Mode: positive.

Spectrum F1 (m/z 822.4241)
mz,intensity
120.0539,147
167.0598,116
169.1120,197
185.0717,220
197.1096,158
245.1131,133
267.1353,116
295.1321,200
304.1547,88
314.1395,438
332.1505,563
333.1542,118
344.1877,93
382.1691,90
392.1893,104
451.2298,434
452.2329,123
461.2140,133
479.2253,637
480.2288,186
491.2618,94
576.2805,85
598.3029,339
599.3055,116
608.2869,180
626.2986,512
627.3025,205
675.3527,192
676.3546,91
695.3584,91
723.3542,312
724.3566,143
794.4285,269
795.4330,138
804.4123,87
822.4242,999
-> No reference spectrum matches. Formula: undetermined. Precursor loses H2O to 804.4123, CO to 794.4285. tR 4.3 min.

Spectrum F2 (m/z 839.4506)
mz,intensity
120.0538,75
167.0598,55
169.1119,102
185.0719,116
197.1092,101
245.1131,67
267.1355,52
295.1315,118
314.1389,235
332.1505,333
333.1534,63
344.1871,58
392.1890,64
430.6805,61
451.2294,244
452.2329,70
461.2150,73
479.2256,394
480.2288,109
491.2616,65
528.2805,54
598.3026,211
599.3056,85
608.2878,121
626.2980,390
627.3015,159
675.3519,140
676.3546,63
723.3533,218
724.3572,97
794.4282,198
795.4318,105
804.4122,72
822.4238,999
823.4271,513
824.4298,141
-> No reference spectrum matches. Formula: undetermined. Precursor loses NH3 to 822.4238, CH3NO to 794.4282. tR 4.4 min.

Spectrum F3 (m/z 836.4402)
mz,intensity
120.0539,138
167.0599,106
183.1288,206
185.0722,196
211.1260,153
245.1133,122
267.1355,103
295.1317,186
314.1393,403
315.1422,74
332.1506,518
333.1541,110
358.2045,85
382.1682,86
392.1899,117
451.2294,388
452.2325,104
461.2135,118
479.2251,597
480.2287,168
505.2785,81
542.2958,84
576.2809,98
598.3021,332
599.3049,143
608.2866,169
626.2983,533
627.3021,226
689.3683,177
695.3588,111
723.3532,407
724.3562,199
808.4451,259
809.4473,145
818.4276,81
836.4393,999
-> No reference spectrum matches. Formula: undetermined. Precursor loses H2O to 818.4276, CO to 808.4451. tR 4.5 min.

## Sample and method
Species: Amanita phalloides
MS platform: impact HD
Study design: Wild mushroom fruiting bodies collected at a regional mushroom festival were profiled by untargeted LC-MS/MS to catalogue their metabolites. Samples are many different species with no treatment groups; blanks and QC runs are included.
This injection: setting: wild collected, mushroom festival, rural; material: mushroom fruiting body tissue; extract: methanol
Title: Mount Pisgah Mushrooms 2019 Samples
Repository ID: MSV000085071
